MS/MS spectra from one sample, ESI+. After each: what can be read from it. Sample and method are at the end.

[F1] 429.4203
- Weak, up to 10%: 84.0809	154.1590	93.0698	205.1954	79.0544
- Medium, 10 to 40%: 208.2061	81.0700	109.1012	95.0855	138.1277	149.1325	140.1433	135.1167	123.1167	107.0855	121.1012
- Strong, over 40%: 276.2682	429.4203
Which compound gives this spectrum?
Tentatively CC(C)=CCNCCCCN(CC=C(C)C)CC1C(C)=CCC2C(C)(C)CCCC12C or a related isomer (C29H52N2, [M+H]+). RT = 533 s.
Chance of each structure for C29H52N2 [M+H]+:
CC(C)=CCNCCCCN(CC=C(C)C)CC1C(C)=CCC2C(C)(C)CCCC12C, p=0.19
CC(C)=CCCC(C)=CCCC(C)=CCNCCCCNCC=C(C)CCC=C(C)C (in silico), p=0.10
something else, p=0.71
Assigned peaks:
79.0544 C6H7+
81.0700 C6H9+
84.0809 C5H10N+
93.0698 C7H9+
95.0855 C7H11+
107.0855 C8H11+
109.1012 C8H13+
123.1167 C9H15+
135.1167 C10H15+
138.1277 C9H16N+
140.1433 C9H18N+
149.1325 C11H17+
154.1590 C10H20N+
205.1954 C15H25+
208.2061 C14H26N+
276.2682 C19H34N+
429.4203 precursor

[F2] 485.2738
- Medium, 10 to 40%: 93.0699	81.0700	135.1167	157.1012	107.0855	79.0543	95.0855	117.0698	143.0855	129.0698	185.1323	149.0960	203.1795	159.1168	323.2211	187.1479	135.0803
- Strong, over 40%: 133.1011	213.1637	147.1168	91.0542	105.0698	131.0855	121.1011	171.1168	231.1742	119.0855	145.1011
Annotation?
A weak lead: MGMG 16:4, C25H40O9, [M+H]+. RT = 558 s.
Assigned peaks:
79.0543 C6H7+
81.0700 C6H9+
91.0542 C7H7+
93.0699 C7H9+
95.0855 C7H11+
105.0698 C8H9+
107.0855 C8H11+
117.0698 C9H9+
119.0855 C9H11+
129.0698 C10H9+
131.0855 C10H11+
135.0803 C9H11O+
135.1167 C10H15+
143.0855 C11H11+
147.1168 C11H15+
149.0960 C10H13O+
157.1012 C12H13+
159.1168 C12H15+
171.1168 C13H15+
185.1323 C14H17+
187.1479 C14H19+
203.1795 C15H23+
213.1637 C16H21+
231.1742 C16H23O+
323.2211 C19H31O4+

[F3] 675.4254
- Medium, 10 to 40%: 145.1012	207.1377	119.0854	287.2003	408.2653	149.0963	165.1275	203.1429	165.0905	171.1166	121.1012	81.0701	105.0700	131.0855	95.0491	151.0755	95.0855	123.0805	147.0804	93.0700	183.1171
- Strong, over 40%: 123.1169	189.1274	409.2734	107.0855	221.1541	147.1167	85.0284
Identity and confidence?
Ranked ion formulas (unconfirmed): C42H59O7+ 0.69. If right, neutral C42H58O7, [M+H]+. Under C42H59O7+: fragments: 409.2734 C27H37O3+, 287.2003 C19H27O2+, 221.1541 C14H21O2+, 207.1377 C13H19O2+, 203.1429 C14H19O+, 189.1274 C13H17O+, 183.1171 C14H15+, 171.1166 C13H15+, 165.1275 C11H17O+, 165.0905 C10H13O2+, 151.0755 C9H11O2+, 149.0963 C10H13O+, 147.1167 C11H15+, 147.0804 C10H11O+, 131.0855 C10H11+, 123.1169 C9H15+, 123.0805 C8H11O+, 119.0854 C9H11+, 107.0855 C8H11+, 105.0700 C8H9+, 95.0855 C7H11+, 95.0491 C6H7O+, 93.0700 C7H9+, 85.0284 C4H5O2+, 81.0701 C6H9+. RT = 532 s

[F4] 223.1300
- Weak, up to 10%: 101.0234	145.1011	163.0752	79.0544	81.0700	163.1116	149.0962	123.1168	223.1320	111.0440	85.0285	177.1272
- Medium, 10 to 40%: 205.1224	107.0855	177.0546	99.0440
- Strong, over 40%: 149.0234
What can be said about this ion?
Fragments with one fitting formula: 149.0962 C10H13O+, 123.1168 C9H15+, 101.0234 C4H5O3+, 99.0440 C5H7O2+, 81.0700 C6H9+. RT = 533 s

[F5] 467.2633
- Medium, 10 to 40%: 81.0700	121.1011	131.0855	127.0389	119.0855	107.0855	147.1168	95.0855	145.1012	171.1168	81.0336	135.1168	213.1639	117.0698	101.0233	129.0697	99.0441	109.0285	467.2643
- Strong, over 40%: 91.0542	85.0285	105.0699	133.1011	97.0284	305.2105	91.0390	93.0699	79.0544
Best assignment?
Likely the lipid MGMG 16:4 (C25H40O9, [M+H-H2O]+). RT = 550 s.
Assigned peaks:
79.0544 C6H7+
81.0336 C5H5O+
81.0700 C6H9+
85.0285 C4H5O2+
91.0390 C3H7O3+
91.0542 C7H7+
93.0699 C7H9+
95.0855 C7H11+
97.0284 C5H5O2+
99.0441 C5H7O2+
101.0233 C4H5O3+
105.0699 C8H9+
107.0855 C8H11+
109.0285 C6H5O2+
117.0698 C9H9+
119.0855 C9H11+
127.0389 C6H7O3+
129.0697 C10H9+
131.0855 C10H11+
135.1168 C10H15+
147.1168 C11H15+
171.1168 C13H15+
213.1639 C16H21+
305.2105 C19H29O3+
467.2643 precursor

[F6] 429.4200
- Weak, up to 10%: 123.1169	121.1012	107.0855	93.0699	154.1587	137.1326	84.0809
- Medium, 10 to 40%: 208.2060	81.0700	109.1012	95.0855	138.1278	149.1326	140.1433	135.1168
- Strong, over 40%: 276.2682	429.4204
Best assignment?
Tentatively CC(C)=CCNCCCCN(CC=C(C)C)CC1C(C)=CCC2C(C)(C)CCCC12C or a related isomer (C29H52N2, [M+H]+). RT = 572 s.
Chance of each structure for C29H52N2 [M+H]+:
CC(C)=CCNCCCCN(CC=C(C)C)CC1C(C)=CCC2C(C)(C)CCCC12C, p=0.19
CC(C)=CCCC(C)=CCCC(C)=CCNCCCCNCC=C(C)CCC=C(C)C (in silico), p=0.10
something else, p=0.71
Assigned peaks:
81.0700 C6H9+
84.0809 C5H10N+
93.0699 C7H9+
95.0855 C7H11+
107.0855 C8H11+
109.1012 C8H13+
123.1169 C9H15+
135.1168 C10H15+
137.1326 C10H17+
138.1278 C9H16N+
140.1433 C9H18N+
149.1326 C11H17+
154.1587 C10H20N+
208.2060 C14H26N+
276.2682 C19H34N+
429.4204 precursor

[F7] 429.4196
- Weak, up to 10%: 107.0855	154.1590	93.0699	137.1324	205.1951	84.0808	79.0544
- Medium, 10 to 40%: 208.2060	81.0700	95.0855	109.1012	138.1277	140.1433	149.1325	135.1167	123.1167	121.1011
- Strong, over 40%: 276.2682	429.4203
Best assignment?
Tentatively CC(C)=CCNCCCCN(CC=C(C)C)CC1C(C)=CCC2C(C)(C)CCCC12C or a related isomer (C29H52N2, [M+H]+). RT = 548 s.
Chance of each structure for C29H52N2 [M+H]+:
CC(C)=CCNCCCCN(CC=C(C)C)CC1C(C)=CCC2C(C)(C)CCCC12C, p=0.19
CC(C)=CCCC(C)=CCCC(C)=CCNCCCCNCC=C(C)CCC=C(C)C (in silico), p=0.10
something else, p=0.71
Assigned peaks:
79.0544 C6H7+
81.0700 C6H9+
84.0808 C5H10N+
93.0699 C7H9+
95.0855 C7H11+
107.0855 C8H11+
109.1012 C8H13+
123.1167 C9H15+
135.1167 C10H15+
137.1324 C10H17+
138.1277 C9H16N+
140.1433 C9H18N+
149.1325 C11H17+
154.1590 C10H20N+
205.1951 C15H25+
208.2060 C14H26N+
276.2682 C19H34N+
429.4203 precursor

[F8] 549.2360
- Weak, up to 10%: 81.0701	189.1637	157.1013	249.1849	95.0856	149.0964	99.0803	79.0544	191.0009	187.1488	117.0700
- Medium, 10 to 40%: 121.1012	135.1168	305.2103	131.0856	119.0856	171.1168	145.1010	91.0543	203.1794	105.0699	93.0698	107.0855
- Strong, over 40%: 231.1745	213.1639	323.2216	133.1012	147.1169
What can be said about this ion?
A weak lead: SQMG 16:4, C25H40O11S, [M+H]+. RT = 508 s.
Assigned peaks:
79.0544 C6H7+
81.0701 C6H9+
91.0543 C7H7+
93.0698 C7H9+
95.0856 C7H11+
99.0803 C6H11O+
105.0699 C8H9+
107.0855 C8H11+
117.0700 C9H9+
119.0856 C9H11+
131.0856 C10H11+
135.1168 C10H15+
147.1169 C11H15+
149.0964 C10H13O+
157.1013 C12H13+
171.1168 C13H15+
187.1488 C14H19+
189.1637 C14H21+
191.0009 C6H7O5S+
203.1794 C15H23+
213.1639 C16H21+
231.1745 C16H23O+
249.1849 C16H25O2+
305.2103 C19H29O3+
323.2216 C19H31O4+

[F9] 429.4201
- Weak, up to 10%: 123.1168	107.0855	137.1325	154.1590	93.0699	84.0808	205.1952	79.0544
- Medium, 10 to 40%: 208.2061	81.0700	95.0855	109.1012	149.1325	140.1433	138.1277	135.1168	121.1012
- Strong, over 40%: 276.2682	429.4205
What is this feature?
Tentatively CC(C)=CCNCCCCN(CC=C(C)C)CC1C(C)=CCC2C(C)(C)CCCC12C or a related isomer (C29H52N2, [M+H]+). RT = 554 s.
Chance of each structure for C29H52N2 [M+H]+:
CC(C)=CCNCCCCN(CC=C(C)C)CC1C(C)=CCC2C(C)(C)CCCC12C, p=0.19
CC(C)=CCCC(C)=CCCC(C)=CCNCCCCNCC=C(C)CCC=C(C)C (in silico), p=0.10
something else, p=0.71
Assigned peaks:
79.0544 C6H7+
81.0700 C6H9+
84.0808 C5H10N+
93.0699 C7H9+
95.0855 C7H11+
107.0855 C8H11+
109.1012 C8H13+
123.1168 C9H15+
135.1168 C10H15+
137.1325 C10H17+
138.1277 C9H16N+
140.1433 C9H18N+
149.1325 C11H17+
154.1590 C10H20N+
205.1952 C15H25+
208.2061 C14H26N+
276.2682 C19H34N+
429.4205 precursor

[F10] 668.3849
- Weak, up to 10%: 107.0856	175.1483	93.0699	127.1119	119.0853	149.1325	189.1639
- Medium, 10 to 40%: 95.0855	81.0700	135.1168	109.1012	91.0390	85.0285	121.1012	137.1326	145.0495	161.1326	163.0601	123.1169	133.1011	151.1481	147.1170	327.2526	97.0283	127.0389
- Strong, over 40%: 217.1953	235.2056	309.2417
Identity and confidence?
Ion formula probably C31H58NO14+. RT = 566 s.
Assigned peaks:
81.0700 C6H9+
85.0285 C4H5O2+
91.0390 C3H7O3+
93.0699 C7H9+
95.0855 C7H11+
97.0283 C5H5O2+
107.0856 C8H11+
109.1012 C8H13+
119.0853 C9H11+
123.1169 C9H15+
127.0389 C6H7O3+
127.1119 C8H15O+
135.1168 C10H15+
137.1326 C10H17+
145.0495 C6H9O4+
147.1170 C11H15+
149.1325 C11H17+
151.1481 C11H19+
161.1326 C12H17+
163.0601 C6H11O5+
175.1483 C13H19+
189.1639 C14H21+
217.1953 C16H25+
235.2056 C16H27O+
309.2417 C19H33O3+
327.2526 C19H35O4+

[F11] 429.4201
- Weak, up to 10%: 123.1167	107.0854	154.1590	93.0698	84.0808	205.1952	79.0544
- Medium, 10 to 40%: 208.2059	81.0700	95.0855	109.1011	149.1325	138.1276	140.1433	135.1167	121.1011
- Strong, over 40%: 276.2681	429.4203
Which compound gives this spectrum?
Tentatively CC(C)=CCNCCCCN(CC=C(C)C)CC1C(C)=CCC2C(C)(C)CCCC12C or a related isomer (C29H52N2, [M+H]+). RT = 538 s.
Chance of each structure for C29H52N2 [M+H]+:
CC(C)=CCNCCCCN(CC=C(C)C)CC1C(C)=CCC2C(C)(C)CCCC12C, p=0.19
CC(C)=CCCC(C)=CCCC(C)=CCNCCCCNCC=C(C)CCC=C(C)C (in silico), p=0.10
something else, p=0.71
Assigned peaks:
79.0544 C6H7+
81.0700 C6H9+
84.0808 C5H10N+
93.0698 C7H9+
95.0855 C7H11+
107.0854 C8H11+
109.1011 C8H13+
123.1167 C9H15+
135.1167 C10H15+
138.1276 C9H16N+
140.1433 C9H18N+
149.1325 C11H17+
154.1590 C10H20N+
205.1952 C15H25+
208.2059 C14H26N+
276.2681 C19H34N+
429.4203 precursor

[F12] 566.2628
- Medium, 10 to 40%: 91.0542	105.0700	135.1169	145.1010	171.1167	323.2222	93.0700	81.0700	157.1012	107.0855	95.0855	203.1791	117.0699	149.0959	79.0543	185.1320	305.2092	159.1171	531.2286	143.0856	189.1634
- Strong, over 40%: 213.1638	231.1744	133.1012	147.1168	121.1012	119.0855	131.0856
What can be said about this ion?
A weak lead: SQMG 16:4, C25H40O11S, [M+NH4]+. RT = 509 s.
Assigned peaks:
79.0543 C6H7+
81.0700 C6H9+
91.0542 C7H7+
93.0700 C7H9+
95.0855 C7H11+
105.0700 C8H9+
107.0855 C8H11+
117.0699 C9H9+
119.0855 C9H11+
131.0856 C10H11+
135.1169 C10H15+
143.0856 C11H11+
147.1168 C11H15+
149.0959 C10H13O+
157.1012 C12H13+
159.1171 C12H15+
171.1167 C13H15+
185.1320 C14H17+
189.1634 C14H21+
203.1791 C15H23+
213.1638 C16H21+
231.1744 C16H23O+
323.2222 C19H31O4+

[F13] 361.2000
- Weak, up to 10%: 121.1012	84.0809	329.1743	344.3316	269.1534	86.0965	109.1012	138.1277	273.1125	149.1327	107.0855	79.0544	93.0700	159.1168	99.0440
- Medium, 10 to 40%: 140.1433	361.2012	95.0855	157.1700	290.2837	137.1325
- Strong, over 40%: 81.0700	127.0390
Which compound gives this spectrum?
Ion formula C21H29O5+; adduct and structure open. This scan alone may not settle the call. RT = 507 s.
Assigned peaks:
79.0544 C6H7+
81.0700 C6H9+
93.0700 C7H9+
95.0855 C7H11+
99.0440 C5H7O2+
107.0855 C8H11+
109.1012 C8H13+
127.0390 C6H7O3+
137.1325 C10H17+
149.1327 C11H17+
159.1168 C12H15+
269.1534 C18H21O2+
273.1125 C16H17O4+
329.1743 C20H25O4+
361.2012 precursor

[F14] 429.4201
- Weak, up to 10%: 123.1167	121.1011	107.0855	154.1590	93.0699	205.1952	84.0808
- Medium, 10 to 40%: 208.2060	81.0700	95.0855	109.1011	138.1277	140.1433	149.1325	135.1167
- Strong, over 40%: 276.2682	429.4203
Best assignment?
Tentatively CC(C)=CCNCCCCN(CC=C(C)C)CC1C(C)=CCC2C(C)(C)CCCC12C or a related isomer (C29H52N2, [M+H]+). RT = 543 s.
Chance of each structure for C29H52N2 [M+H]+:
CC(C)=CCNCCCCN(CC=C(C)C)CC1C(C)=CCC2C(C)(C)CCCC12C, p=0.19
CC(C)=CCCC(C)=CCCC(C)=CCNCCCCNCC=C(C)CCC=C(C)C (in silico), p=0.10
something else, p=0.71
Assigned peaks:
81.0700 C6H9+
84.0808 C5H10N+
93.0699 C7H9+
95.0855 C7H11+
107.0855 C8H11+
109.1011 C8H13+
123.1167 C9H15+
135.1167 C10H15+
138.1277 C9H16N+
140.1433 C9H18N+
149.1325 C11H17+
154.1590 C10H20N+
205.1952 C15H25+
208.2060 C14H26N+
276.2682 C19H34N+
429.4203 precursor

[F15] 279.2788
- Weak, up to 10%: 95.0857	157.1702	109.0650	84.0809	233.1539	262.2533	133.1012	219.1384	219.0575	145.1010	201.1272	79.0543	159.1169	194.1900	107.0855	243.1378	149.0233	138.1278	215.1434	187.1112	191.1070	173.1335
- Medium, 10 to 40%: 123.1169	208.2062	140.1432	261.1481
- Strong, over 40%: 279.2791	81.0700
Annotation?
Ranked ion formulas (unconfirmed): C18H35N2+ 0.88. If right, neutral C18H34N2, [M+H]+. Under C18H35N2+: main product ions: 262.2533 C18H32N+, 208.2062 C14H26N+, 194.1900 C13H24N+, 157.1702 C9H21N2+, 140.1432 C9H18N+, 138.1278 C9H16N+, 123.1169 C9H15+, 107.0855 C8H11+, 95.0857 C7H11+, 84.0809 C5H10N+, 81.0700 C6H9+, 79.0543 C6H7+. RT = 502 s

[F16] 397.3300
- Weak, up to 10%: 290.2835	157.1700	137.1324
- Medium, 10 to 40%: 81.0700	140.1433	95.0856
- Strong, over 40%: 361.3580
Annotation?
Fragments with one fitting formula: 157.1700 C9H21N2+, 140.1433 C9H18N+, 137.1324 C10H17+, 95.0856 C7H11+, 81.0700 C6H9+. RT = 510 s

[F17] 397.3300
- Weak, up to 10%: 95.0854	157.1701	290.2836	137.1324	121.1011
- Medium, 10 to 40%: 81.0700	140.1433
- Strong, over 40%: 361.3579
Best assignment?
Fragments with one fitting formula: 157.1701 C9H21N2+, 140.1433 C9H18N+, 137.1324 C10H17+, 95.0854 C7H11+, 81.0700 C6H9+. RT = 516 s

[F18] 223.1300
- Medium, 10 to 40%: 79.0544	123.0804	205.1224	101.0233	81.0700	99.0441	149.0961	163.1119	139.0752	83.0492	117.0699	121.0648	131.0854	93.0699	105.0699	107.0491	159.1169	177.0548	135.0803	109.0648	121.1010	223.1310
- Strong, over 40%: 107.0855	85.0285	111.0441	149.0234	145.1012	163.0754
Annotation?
Ion formula probably C11H20NaO3+. This spectrum alone may not be enough to confirm it. RT = 538 s.
Assigned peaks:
79.0544 C6H7+
81.0700 C6H9+
83.0492 C5H7O+
85.0285 C4H5O2+
93.0699 C7H9+
99.0441 C5H7O2+
101.0233 C4H5O3+
105.0699 C8H9+
107.0491 C7H7O+
107.0855 C8H11+
109.0648 C7H9O+
111.0441 C6H7O2+
117.0699 C9H9+
121.0648 C8H9O+
123.0804 C8H11O+
131.0854 C10H11+
135.0803 C9H11O+
139.0752 C8H11O2+
149.0961 C10H13O+
163.1119 C11H15O+
223.1310 precursor

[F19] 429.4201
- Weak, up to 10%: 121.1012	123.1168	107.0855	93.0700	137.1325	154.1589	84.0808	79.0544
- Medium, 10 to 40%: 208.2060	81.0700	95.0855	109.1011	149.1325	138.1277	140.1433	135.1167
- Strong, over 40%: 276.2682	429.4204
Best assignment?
Tentatively CC(C)=CCNCCCCN(CC=C(C)C)CC1C(C)=CCC2C(C)(C)CCCC12C or a related isomer (C29H52N2, [M+H]+). RT = 560 s.
Chance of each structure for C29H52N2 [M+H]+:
CC(C)=CCNCCCCN(CC=C(C)C)CC1C(C)=CCC2C(C)(C)CCCC12C, p=0.19
CC(C)=CCCC(C)=CCCC(C)=CCNCCCCNCC=C(C)CCC=C(C)C (in silico), p=0.10
something else, p=0.71
Assigned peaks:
79.0544 C6H7+
81.0700 C6H9+
84.0808 C5H10N+
93.0700 C7H9+
95.0855 C7H11+
107.0855 C8H11+
109.1011 C8H13+
123.1168 C9H15+
135.1167 C10H15+
137.1325 C10H17+
138.1277 C9H16N+
140.1433 C9H18N+
149.1325 C11H17+
154.1589 C10H20N+
208.2060 C14H26N+
276.2682 C19H34N+
429.4204 precursor

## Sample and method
Source given for the study: environmental samples
Instrument: Q Exactive
Preparation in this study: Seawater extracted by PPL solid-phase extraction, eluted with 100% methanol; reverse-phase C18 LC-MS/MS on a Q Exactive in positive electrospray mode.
Run details: material: seawater dissolved organic matter; extract: PPL solid-phase extraction, methanol elution; method: C18 reverse phase, positive ESI, Q Exactive; latitude and longitude as deposited: 34.85 N, 121.58 W
Title: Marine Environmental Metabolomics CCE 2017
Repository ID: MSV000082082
